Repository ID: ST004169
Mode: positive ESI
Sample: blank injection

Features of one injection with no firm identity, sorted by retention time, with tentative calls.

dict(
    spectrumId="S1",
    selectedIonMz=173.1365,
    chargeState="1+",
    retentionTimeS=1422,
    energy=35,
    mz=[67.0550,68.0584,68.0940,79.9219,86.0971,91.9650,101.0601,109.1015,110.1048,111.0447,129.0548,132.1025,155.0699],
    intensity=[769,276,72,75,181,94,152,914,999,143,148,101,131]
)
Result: The ion is C9H18NO2+. The selected precursor is its M+1 isotope peak. Estimated probability 0.97. The spectrum may be mixed.

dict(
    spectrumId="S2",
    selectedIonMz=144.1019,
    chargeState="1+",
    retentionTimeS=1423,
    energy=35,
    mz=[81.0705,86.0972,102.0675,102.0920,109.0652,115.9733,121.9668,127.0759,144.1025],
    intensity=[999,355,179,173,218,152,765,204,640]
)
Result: Best ion formula, uncertain: C7H14NO2+. Estimated probability 0.86. The spectrum may be mixed.
Peak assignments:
81.0705 C6H9+ (CH5NO2 lost)
86.0972 C5H12N+ (C2H2O2 lost)
102.0920 C5H12NO+ (C2H2O lost)
109.0652 C7H9O+ (H2O + NH3 lost)
127.0759 C7H11O2+ (NH3 lost)
144.1025 C7H14NO2+ precursor

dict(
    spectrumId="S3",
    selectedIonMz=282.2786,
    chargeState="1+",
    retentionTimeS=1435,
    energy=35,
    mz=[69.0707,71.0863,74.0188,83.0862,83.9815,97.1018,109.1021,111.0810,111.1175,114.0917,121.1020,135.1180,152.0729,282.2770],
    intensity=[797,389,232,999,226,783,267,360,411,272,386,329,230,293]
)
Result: Ion C18H36NO+, likely [M+H]+ of C18H35NO; structure open. Likely class: Fatty Acyls. Estimated probability 0.72.
Peak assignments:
69.0707 C5H9+
71.0863 C5H11+
83.0862 C6H11+
97.1018 C7H13+
109.1021 C8H13+
111.0810 C7H11O+
111.1175 C8H15+
114.0917 C6H12NO+
121.1020 C9H13+
135.1180 C10H15+

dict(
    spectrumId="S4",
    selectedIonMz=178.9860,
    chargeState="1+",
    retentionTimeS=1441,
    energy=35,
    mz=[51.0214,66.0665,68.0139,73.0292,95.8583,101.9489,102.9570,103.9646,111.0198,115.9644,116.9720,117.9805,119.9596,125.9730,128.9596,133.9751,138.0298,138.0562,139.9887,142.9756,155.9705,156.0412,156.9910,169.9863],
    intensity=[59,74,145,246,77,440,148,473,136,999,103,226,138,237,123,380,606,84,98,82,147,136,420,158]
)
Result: Reads as inorganic or metal-containing ion. Estimated probability 0.80.

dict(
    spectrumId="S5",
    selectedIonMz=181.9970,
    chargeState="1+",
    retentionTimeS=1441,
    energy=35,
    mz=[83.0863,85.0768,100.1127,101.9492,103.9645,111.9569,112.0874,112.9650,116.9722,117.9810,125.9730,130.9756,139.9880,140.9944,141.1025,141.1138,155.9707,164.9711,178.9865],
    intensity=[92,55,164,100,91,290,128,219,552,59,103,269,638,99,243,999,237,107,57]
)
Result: Probably not a sample metabolite as such: nickel adduct ion, NiC4H9N2ONa+. Estimated probability 0.70. The spectrum may be mixed.

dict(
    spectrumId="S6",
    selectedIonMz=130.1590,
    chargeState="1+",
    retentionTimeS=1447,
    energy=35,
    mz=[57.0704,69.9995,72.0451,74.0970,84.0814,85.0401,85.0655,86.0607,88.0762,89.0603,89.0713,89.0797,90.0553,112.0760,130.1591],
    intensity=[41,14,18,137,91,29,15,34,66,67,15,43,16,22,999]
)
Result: The ion is C8H20N+.

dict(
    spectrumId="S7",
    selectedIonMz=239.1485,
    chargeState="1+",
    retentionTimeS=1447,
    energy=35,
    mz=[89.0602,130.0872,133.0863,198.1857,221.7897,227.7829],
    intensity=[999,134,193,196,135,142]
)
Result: [M+H]+ of C10H22O6; best candidate, uncertain: pentaethylene glycol, OCCOCCOCCOCCOCCO. Estimated probability 0.65.
Peak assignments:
89.0602 C4H9O2+
133.0863 C6H13O3+
Structure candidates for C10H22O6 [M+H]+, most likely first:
0.65 pentaethylene glycol, OCCOCCOCCOCCOCCO
0.35 something else

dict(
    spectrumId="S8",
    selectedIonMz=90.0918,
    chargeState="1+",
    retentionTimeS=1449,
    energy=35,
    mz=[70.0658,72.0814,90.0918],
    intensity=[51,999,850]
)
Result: Tentatively Dimethylethanolamine, CN(C)CCO or a related isomer (C4H11NO, [M+H]+). Likely class: Organonitrogen compounds. Estimated probability 0.52.
Peak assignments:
72.0814 C4H10N+ (H2O lost)
90.0918 C4H12NO+ precursor
Structure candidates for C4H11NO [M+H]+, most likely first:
0.45 Dimethylethanolamine, CN(C)CCO
0.55 something else

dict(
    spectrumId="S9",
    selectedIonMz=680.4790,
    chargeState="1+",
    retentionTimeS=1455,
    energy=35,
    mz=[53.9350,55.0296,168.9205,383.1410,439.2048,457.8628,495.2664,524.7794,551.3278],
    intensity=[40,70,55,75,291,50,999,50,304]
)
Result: Tentatively Tris(2,4-di-tert-butylphenyl)phosphate, CC(C)(C)c1ccc(OP(=O)(Oc2ccc(C(C)(C)C)cc2C(C)(C)C)Oc2ccc(C(C)(C)C)cc2C(C)(C)C)c(C(C)(C)C)c1 or a related isomer (C42H63O4P, [M+NH4]+). Estimated probability 0.60.
Peak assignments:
383.1410 C22H24O4P+
439.2048 C26H32O4P+
495.2664 C30H40O4P+
551.3278 C34H48O4P+
Structure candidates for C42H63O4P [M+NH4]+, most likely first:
0.46 Tris(2,4-di-tert-butylphenyl)phosphate, CC(C)(C)c1ccc(OP(=O)(Oc2ccc(C(C)(C)C)cc2C(C)(C)C)Oc2ccc(C(C)(C)C)cc2C(C)(C)C)c(C(C)(C)C)c1
0.03 tris(3,5-ditert-butylphenyl) phosphate, CC(C)(C)c1cc(OP(=O)(Oc2cc(C(C)(C)C)cc(C(C)(C)C)c2)Oc2cc(C(C)(C)C)cc(C(C)(C)C)c2)cc(C(C)(C)C)c1
0.51 something else

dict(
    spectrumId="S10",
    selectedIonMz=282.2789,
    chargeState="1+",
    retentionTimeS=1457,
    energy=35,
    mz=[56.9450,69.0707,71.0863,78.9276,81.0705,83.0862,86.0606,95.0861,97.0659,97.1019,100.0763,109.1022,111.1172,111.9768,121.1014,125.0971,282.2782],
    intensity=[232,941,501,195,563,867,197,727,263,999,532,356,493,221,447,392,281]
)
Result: Best ion formula, uncertain: C18H36NO+. The call may need more than this one scan. Estimated probability 0.75.
Peak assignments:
69.0707 C5H9+
71.0863 C5H11+
81.0705 C6H9+
83.0862 C6H11+
86.0606 C4H8NO+
95.0861 C7H11+
97.0659 C6H9O+
97.1019 C7H13+
100.0763 C5H10NO+
109.1022 C8H13+
111.1172 C8H15+
121.1014 C9H13+
125.0971 C8H13O+
282.2782 C18H36NO+ precursor

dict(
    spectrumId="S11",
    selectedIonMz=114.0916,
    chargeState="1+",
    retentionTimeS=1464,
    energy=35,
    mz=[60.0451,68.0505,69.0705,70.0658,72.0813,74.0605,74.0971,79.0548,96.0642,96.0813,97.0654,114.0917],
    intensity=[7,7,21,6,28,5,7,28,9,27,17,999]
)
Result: [M+H]+ of C6H11NO; best candidate, uncertain: Caprolactam, OC1=NCCCCC1. Estimated probability 0.69.
Peak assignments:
60.0451 C2H6NO+ (C4H6 lost)
68.0505 C4H6N+ (C2H6O lost)
69.0705 C5H9+ (CH3NO lost)
70.0658 C4H8N+ (C2H4O lost)
72.0813 C4H10N+ (C2H2O lost)
74.0605 C3H8NO+ (C3H4 lost)
79.0548 C6H7+ (H2O + NH3 lost)
96.0813 C6H10N+ (H2O lost)
97.0654 C6H9O+ (NH3 lost)
114.0917 C6H12NO+ precursor
Structure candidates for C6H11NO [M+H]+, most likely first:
0.69 Caprolactam, OC1=NCCCCC1
0.31 something else

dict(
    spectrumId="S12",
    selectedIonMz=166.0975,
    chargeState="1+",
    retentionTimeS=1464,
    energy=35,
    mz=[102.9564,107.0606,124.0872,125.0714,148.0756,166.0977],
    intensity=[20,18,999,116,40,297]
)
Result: Best ion formula, uncertain: C8H12N3O+. Estimated probability 0.76.
Peak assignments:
124.0872 C6H10N3+ (C2H2O lost)
125.0714 C6H9N2O+ (C2H3N lost)
166.0977 C8H12N3O+ precursor
Structure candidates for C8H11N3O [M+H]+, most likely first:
0.07 CC(=O)Nc1ccc(C)c(N)n1 (in silico)
0.04 CC(=O)Nc1nc(N)ccc1C (in silico)
0.03 CC(=O)Nc1cc(C)cc(N)n1 (in silico)
0.86 something else

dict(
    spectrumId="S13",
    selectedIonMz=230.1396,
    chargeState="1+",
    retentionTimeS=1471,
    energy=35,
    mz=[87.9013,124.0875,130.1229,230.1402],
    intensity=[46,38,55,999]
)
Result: Best ion formula, uncertain: C12H16N5+. This ion alone may not settle the call.

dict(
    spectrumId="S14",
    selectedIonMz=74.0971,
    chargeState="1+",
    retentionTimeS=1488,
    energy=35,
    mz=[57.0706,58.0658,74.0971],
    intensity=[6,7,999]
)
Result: Ion C4H12N+, likely [M+H]+ of C4H11N; structure open. Likely class: Organonitrogen compounds. This scan alone may not settle the call. Estimated probability 0.86.
Peak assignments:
57.0706 C4H9+ (NH3 lost)
58.0658 C3H8N+ (CH4 lost)
74.0971 C4H12N+ precursor
Structure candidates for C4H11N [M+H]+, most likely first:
0.31 N-Butylamine, CCCCN
0.15 Diethylamine, CCNCC
0.12 Sec-Butylamine, CCC(C)N
0.03 Isobutylamine, CC(C)CN
0.03 N,N-Dimethylethylamine, CCN(C)C
0.36 something else

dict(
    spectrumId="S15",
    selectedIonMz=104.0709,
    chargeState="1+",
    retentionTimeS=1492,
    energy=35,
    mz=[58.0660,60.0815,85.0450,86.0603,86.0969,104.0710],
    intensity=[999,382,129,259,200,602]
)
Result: Ion C4H10NO2+, likely [M+H]+ of C4H9NO2; structure open. Estimated probability 0.72.
Peak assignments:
58.0660 C3H8N+ (CH2O2 lost)
60.0815 C3H10N+ (CO2 lost)
86.0603 C4H8NO+ (H2O lost)
104.0710 C4H10NO2+ precursor
Structure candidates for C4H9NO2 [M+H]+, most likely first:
0.05 3-amino-1-hydroxybutan-2-one, CC(N)C(=O)CO
0.04 N-Ethylglycine, CCNCC(=O)O
0.04 2-(dimethylamino)-2-hydroxyacetaldehyde, CN(C)C(O)C=O
0.87 something else

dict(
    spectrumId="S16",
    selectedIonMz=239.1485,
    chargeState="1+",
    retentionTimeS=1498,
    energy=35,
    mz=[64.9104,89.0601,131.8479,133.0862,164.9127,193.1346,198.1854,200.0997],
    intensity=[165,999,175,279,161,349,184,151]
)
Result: [M+H]+ of C10H22O6, probably pentaethylene glycol, OCCOCCOCCOCCOCCO. Estimated probability 0.71.
Peak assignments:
89.0601 C4H9O2+ (*CCOCCO)
133.0862 C6H13O3+ (*CCOCCOCCO)
Structure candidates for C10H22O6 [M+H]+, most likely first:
0.71 pentaethylene glycol, OCCOCCOCCOCCOCCO
0.29 something else
